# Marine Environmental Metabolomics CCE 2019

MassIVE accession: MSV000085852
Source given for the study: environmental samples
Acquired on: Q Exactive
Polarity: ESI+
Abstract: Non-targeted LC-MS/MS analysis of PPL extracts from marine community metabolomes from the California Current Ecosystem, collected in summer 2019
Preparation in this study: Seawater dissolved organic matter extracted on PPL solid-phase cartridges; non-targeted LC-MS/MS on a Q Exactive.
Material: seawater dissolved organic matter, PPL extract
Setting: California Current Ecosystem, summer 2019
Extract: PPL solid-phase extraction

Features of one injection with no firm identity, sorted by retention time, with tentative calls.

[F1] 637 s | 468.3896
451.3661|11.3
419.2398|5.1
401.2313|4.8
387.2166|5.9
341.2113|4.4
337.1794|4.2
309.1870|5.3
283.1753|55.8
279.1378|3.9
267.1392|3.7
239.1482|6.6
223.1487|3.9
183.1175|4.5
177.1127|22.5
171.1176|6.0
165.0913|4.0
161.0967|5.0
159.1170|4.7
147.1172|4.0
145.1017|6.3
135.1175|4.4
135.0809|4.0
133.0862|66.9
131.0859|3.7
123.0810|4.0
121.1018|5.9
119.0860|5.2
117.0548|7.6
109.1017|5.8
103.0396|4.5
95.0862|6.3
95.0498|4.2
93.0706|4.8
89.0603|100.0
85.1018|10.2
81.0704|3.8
Ion C24H54NO7+, likely [M+NH4]+ of C24H50O7; structure open. Class: Organooxygen compounds.
Possible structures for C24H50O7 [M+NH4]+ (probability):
Hexaethylene glycol monododecyl ether, CCCCCCCCCCCCOCCOCCOCCOCCOCCOCCO, p=38%
CCCCCCCCCCC(C)OCCOCCOCCOCCOCCOCCO (in silico), p=5%
not listed, p=57%
Assigned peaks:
85.1018 C6H13+
93.0706 C7H9+
95.0498 C6H7O+
95.0862 C7H11+
103.0396 C4H7O3+
109.1017 C8H13+
117.0548 C5H9O3+
119.0860 C9H11+
121.1018 C9H13+
135.0809 C9H11O+
135.1175 C10H15+
145.1017 C11H13+
147.1172 C11H15+
159.1170 C12H15+
161.0967 C11H13O+
165.0913 C10H13O2+
171.1176 C13H15+
183.1175 C14H15+
283.1753 C12H27O7+
451.3661 C24H51O7+ loss of NH3

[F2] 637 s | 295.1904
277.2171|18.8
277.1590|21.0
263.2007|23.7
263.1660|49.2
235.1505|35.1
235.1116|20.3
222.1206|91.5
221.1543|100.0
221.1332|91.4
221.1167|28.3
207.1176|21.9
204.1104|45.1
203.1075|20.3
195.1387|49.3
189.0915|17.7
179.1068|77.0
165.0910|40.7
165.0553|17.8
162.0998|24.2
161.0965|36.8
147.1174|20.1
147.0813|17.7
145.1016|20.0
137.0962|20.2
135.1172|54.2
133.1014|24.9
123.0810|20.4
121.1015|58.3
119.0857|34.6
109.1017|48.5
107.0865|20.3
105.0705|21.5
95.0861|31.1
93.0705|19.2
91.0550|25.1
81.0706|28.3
Ion C17H27O4+, likely [M+H]+ of C17H26O4; structure open.
Assigned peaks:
81.0706 C6H9+
91.0550 C7H7+
93.0705 C7H9+
95.0861 C7H11+
105.0705 C8H9+
107.0865 C8H11+
109.1017 C8H13+
119.0857 C9H11+
121.1015 C9H13+
123.0810 C8H11O+
133.1014 C10H13+
135.1172 C10H15+
137.0962 C9H13O+
145.1016 C11H13+
147.0813 C10H11O+
147.1174 C11H15+
161.0965 C11H13O+
165.0553 C9H9O3+
165.0910 C10H13O2+
179.1068 C11H15O2+
195.1387 C12H19O2+
207.1176 C16H15+ loss of CH12O4
221.1543 C14H21O2+ loss of C3H6O2
263.1660 C16H23O3+ loss of CH4O

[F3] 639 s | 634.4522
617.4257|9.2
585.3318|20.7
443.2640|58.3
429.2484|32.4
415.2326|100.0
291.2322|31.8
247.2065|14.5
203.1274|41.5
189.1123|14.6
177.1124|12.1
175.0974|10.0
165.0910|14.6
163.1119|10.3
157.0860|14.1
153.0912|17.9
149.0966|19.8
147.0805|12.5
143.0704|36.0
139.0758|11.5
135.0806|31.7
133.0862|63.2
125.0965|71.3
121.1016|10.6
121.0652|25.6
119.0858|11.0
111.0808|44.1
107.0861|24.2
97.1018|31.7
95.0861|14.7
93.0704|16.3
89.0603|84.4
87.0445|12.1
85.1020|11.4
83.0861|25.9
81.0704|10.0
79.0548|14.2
The ion is C33H64NO10+.
Assigned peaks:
79.0548 C6H7+
81.0704 C6H9+
83.0861 C6H11+
85.1020 C6H13+
87.0445 C4H7O2+
89.0603 C4H9O2+
93.0704 C7H9+
95.0861 C7H11+
97.1018 C7H13+
107.0861 C8H11+
111.0808 C7H11O+
119.0858 C9H11+
121.0652 C8H9O+
121.1016 C9H13+
125.0965 C8H13O+
133.0862 C6H13O3+
135.0806 C9H11O+
139.0758 C8H11O2+
143.0704 C7H11O3+
147.0805 C10H11O+
149.0966 C10H13O+
153.0912 C9H13O2+
157.0860 C8H13O3+
163.1119 C11H15O+
165.0910 C10H13O2+
175.0974 C8H15O4+
177.1124 C8H17O4+
189.1123 C9H17O4+
247.2065 C17H27O+
291.2322 C19H31O2+
617.4257 C33H61O10+ loss of NH3

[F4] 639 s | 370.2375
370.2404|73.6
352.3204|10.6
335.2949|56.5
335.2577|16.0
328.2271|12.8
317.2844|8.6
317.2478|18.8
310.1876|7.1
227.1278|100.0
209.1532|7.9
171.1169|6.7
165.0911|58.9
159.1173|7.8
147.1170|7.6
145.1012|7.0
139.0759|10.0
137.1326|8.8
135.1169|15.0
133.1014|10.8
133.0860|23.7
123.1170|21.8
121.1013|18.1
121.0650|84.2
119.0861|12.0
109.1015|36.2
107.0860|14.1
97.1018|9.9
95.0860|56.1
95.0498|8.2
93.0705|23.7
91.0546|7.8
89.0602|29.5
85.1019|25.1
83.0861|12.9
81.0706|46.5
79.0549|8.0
Best ion formula, uncertain: C23H32NO3+.
Assigned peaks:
79.0549 C6H7+
81.0706 C6H9+
83.0861 C6H11+
85.1019 C6H13+
91.0546 C7H7+
93.0705 C7H9+
95.0498 C6H7O+
95.0860 C7H11+
97.1018 C7H13+
107.0860 C8H11+
109.1015 C8H13+
119.0861 C9H11+
121.0650 C8H9O+
121.1013 C9H13+
123.1170 C9H15+
133.1014 C10H13+
135.1169 C10H15+
137.1326 C10H17+
139.0759 C8H11O2+
145.1012 C11H13+
147.1170 C11H15+
159.1173 C12H15+
165.0911 C10H13O2+
171.1169 C13H15+
328.2271 C21H30NO2+ loss of C2H2O
370.2404 C23H32NO3+ precursor

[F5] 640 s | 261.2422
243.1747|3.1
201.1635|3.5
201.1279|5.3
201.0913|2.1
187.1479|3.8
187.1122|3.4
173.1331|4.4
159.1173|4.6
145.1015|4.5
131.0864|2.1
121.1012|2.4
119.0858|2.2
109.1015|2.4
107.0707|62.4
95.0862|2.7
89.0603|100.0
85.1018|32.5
[M+H]+ of C15H32O3; a weak lead is 2-(2-undecoxyethoxy)ethanol, CCCCCCCCCCCOCCOCCO or something close to it.
Possible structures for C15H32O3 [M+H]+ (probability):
2-(2-undecoxyethoxy)ethanol, CCCCCCCCCCCOCCOCCO, p=24%
not listed, p=76%
Assigned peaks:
85.1018 C6H13+
107.0707 C4H11O3+

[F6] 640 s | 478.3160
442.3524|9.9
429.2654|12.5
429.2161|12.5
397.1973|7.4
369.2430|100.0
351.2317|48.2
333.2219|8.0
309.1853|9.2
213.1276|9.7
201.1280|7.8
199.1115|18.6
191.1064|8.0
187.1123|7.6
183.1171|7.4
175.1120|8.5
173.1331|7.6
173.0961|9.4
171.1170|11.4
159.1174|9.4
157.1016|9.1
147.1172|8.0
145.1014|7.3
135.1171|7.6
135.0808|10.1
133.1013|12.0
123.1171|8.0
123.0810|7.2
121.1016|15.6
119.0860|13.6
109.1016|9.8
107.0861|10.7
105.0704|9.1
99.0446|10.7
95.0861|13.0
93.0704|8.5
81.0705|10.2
Ion C27H44NO6+, likely [M+NH4]+ of C27H40O6; structure open.
Assigned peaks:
81.0705 C6H9+
93.0704 C7H9+
95.0861 C7H11+
99.0446 C5H7O2+
105.0704 C8H9+
107.0861 C8H11+
109.1016 C8H13+
119.0860 C9H11+
121.1016 C9H13+
123.0810 C8H11O+
123.1171 C9H15+
133.1013 C10H13+
135.0808 C9H11O+
135.1171 C10H15+
145.1014 C11H13+
147.1172 C11H15+
157.1016 C12H13+
159.1174 C12H15+
171.1170 C13H15+
173.0961 C12H13O+
173.1331 C13H17+
175.1120 C12H15O+
183.1171 C14H15+
187.1123 C13H15O+
191.1064 C12H15O2+
199.1115 C14H15O+
201.1280 C14H17O+
213.1276 C15H17O+
333.2219 C24H29O+
351.2317 C24H31O2+
369.2430 C24H33O3+
429.2654 C26H37O5+ loss of CH7NO

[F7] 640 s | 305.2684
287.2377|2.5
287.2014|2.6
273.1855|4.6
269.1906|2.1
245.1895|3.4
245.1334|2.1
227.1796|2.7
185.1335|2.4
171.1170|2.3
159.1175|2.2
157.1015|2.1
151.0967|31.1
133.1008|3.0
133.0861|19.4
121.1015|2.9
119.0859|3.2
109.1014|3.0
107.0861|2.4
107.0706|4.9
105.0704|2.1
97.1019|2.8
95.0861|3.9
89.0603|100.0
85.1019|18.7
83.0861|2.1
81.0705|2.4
[M+H]+ of C17H36O4; a weak lead is 2-[2-(2-undecoxyethoxy)ethoxy]ethanol, CCCCCCCCCCCOCCOCCOCCO or something close to it. Class: Organooxygen compounds.
Possible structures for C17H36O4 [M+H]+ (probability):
2-[2-(2-undecoxyethoxy)ethoxy]ethanol, CCCCCCCCCCCOCCOCCOCCO, p=69%
2-[2-[2-(8-methyldecoxy)ethoxy]ethoxy]ethanol, CCC(C)CCCCCCCOCCOCCOCCO, p=3%
not listed, p=28%
Assigned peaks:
85.1019 C6H13+
107.0706 C4H11O3+
151.0967 C6H15O4+

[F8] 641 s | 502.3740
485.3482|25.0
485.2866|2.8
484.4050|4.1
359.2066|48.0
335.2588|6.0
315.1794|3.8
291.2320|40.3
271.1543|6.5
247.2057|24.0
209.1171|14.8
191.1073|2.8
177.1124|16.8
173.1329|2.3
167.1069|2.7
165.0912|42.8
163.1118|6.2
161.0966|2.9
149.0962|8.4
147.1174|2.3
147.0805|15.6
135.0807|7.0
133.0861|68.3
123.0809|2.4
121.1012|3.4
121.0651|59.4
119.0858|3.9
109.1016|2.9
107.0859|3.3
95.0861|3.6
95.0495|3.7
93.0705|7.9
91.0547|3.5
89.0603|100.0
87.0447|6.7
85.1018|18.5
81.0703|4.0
[M+NH4]+ of C27H48O7; a weak lead is CCCCCCCCCc1ccc(OCCOCCOCCOCCOCCOCCO)cc1 or something close to it. Class: Benzene and substituted derivatives.
Possible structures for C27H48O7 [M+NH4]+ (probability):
CCCCCCC(C)(C)c1ccc(OCCOCCOCCOCCOCCOCCO)cc1, p=21%
CCCCCCCCCc1ccc(OCCOCCOCCOCCOCCOCCO)cc1, p=14%
not listed, p=65%
Assigned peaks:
81.0703 C6H9+
85.1018 C6H13+
87.0447 C4H7O2+
93.0705 C7H9+
121.0651 C8H9O+
135.0807 C9H11O+
147.0805 C10H11O+
149.0962 C10H13O+
163.1118 C11H15O+
165.0912 C10H13O2+
209.1171 C12H17O3+
247.2057 C17H27O+
271.1543 C14H23O5+
359.2066 C18H31O7+
485.3482 C27H49O7+ loss of NH3

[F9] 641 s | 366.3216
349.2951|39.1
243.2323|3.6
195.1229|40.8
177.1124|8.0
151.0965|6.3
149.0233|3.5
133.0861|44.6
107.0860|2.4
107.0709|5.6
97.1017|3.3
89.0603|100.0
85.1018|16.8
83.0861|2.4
[M+NH4]+ of C19H40O5; a weak lead is 2-[2-[2-(2-undecoxyethoxy)ethoxy]ethoxy]ethanol, CCCCCCCCCCCOCCOCCOCCOCCO or something close to it. Class: Organooxygen compounds.
Possible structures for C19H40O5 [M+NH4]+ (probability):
2-[2-[2-(2-undecoxyethoxy)ethoxy]ethoxy]ethanol, CCCCCCCCCCCOCCOCCOCCOCCO, p=27%
not listed, p=73%
Assigned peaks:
85.1018 C6H13+
107.0709 C4H11O3+
151.0965 C6H15O4+
195.1229 C8H19O5+
349.2951 C19H41O5+ loss of NH3

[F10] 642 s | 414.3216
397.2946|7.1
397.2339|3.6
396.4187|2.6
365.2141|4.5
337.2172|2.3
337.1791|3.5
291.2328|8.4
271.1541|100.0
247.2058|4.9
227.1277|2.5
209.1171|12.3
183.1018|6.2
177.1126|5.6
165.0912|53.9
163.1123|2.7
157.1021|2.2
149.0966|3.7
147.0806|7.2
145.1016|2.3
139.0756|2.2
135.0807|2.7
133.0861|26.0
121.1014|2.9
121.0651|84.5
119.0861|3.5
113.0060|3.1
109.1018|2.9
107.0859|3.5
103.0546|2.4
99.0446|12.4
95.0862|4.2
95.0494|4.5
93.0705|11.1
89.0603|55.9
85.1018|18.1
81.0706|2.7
Ion C23H44NO5+, likely [M+NH4]+ of C23H40O5; structure open.
Possible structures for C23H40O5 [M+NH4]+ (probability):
CCCCCCC(C)(C)c1ccc(OCCOCCOCCOCCO)cc1, p=30%
not listed, p=70%
Assigned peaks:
85.1018 C6H13+
93.0705 C7H9+
95.0494 C6H7O+
95.0862 C7H11+
99.0446 C5H7O2+
121.0651 C8H9O+
147.0806 C10H11O+
165.0912 C10H13O2+
183.1018 C10H15O3+
209.1171 C12H17O3+
271.1541 C14H23O5+

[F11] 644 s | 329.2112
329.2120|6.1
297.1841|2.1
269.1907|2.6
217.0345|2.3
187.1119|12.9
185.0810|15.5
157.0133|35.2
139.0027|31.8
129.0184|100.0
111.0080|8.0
The ion is C21H29O3+. This scan alone may not settle the call. Much of the strong signal is not assigned to this ion.

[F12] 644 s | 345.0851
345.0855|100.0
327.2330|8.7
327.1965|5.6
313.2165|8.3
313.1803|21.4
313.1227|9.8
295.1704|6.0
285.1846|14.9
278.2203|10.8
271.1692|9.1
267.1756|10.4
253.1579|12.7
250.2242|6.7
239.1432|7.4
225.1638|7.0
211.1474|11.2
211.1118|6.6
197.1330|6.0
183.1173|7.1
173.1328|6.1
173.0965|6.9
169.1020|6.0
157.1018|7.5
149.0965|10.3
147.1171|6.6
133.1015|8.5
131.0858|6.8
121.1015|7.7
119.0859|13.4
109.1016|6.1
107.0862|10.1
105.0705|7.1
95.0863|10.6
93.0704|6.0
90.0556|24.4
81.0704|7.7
Low-mass fragments fit 149.0965 C10H13O+, 133.1015 C10H13+, 131.0858 C10H11+, 121.1015 C9H13+, 119.0859 C9H11+, 109.1016 C8H13+, 107.0862 C8H11+, 105.0705 C8H9+, 95.0863 C7H11+, 93.0704 C7H9+, 90.0556 C3H8NO2+, 81.0704 C6H9+. No formula scored well. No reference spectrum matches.

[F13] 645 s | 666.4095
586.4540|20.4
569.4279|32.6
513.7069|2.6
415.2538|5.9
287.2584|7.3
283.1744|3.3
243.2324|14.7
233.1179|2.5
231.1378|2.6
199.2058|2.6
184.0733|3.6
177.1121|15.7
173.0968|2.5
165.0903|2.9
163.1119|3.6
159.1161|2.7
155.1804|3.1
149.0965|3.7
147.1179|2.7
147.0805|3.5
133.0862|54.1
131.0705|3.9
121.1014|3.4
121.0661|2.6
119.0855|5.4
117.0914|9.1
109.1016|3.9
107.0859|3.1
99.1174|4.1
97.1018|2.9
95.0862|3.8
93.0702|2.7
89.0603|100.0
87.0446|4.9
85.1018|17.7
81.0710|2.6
Ion C29H64NO13S+, likely [M+NH4]+ of C29H60O13S; structure open. Class: Organic sulfuric acids and derivatives.
Possible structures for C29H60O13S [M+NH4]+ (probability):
CCCCCCCCCCCOCCOCCOCCOCCOCCOCCOCCOCCOCCOS(=O)(=O)O (in silico), p=15%
not listed, p=85%
Assigned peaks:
85.1018 C6H13+
87.0446 C4H7O2+
89.0603 C4H9O2+
99.1174 C7H15+
117.0914 C6H13O2+
119.0855 C9H11+
133.0862 C6H13O3+
177.1121 C8H17O4+
243.2324 C15H31O2+
287.2584 C17H35O3+
415.2538 C18H39O10+
569.4279 C29H61O10+ loss of H3NO3S

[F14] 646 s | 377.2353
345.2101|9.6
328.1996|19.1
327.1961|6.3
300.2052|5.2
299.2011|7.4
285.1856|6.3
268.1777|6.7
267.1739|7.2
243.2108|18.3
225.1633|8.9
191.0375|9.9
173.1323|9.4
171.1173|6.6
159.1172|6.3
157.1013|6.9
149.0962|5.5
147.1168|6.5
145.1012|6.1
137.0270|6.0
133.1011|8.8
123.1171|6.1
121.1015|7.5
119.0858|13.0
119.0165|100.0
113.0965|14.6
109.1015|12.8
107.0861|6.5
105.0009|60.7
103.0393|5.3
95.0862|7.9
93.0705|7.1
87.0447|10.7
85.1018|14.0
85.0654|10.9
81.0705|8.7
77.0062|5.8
Ion C19H37O5S+, likely [M+H]+ of C19H36O5S; structure open. Class: Carboxylic acids and derivatives. This scan alone may not settle the call.
Assigned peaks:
77.0062 C2H5OS+
81.0705 C6H9+
85.0654 C5H9O+
85.1018 C6H13+
87.0447 C4H7O2+
93.0705 C7H9+
95.0862 C7H11+
103.0393 C4H7O3+
105.0009 C3H5O2S+
107.0861 C8H11+
109.1015 C8H13+
113.0965 C7H13O+
119.0165 C4H7O2S+
119.0858 C9H11+
121.1015 C9H13+
123.1171 C9H15+
133.1011 C10H13+
137.0270 C4H9O3S+
145.1012 C11H13+
147.1168 C11H15+
149.0962 C10H13O+
157.1013 C12H13+
159.1172 C12H15+
171.1173 C13H15+
173.1323 C13H17+
191.0375 C7H11O4S+
243.2108 C18H27+
345.2101 C18H33O4S+ loss of CH4O

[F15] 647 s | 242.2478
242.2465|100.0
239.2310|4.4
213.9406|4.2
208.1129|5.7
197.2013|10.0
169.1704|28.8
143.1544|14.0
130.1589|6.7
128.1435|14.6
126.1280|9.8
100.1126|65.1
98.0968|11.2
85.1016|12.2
Low-mass fragments fit 169.1704 C10H21N2+, 130.1589 C8H20N+, 128.1435 C8H18N+, 126.1280 C8H16N+, 100.1126 C6H14N+, 98.0968 C6H12N+, 85.1016 C6H13+. No formula scored well. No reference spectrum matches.
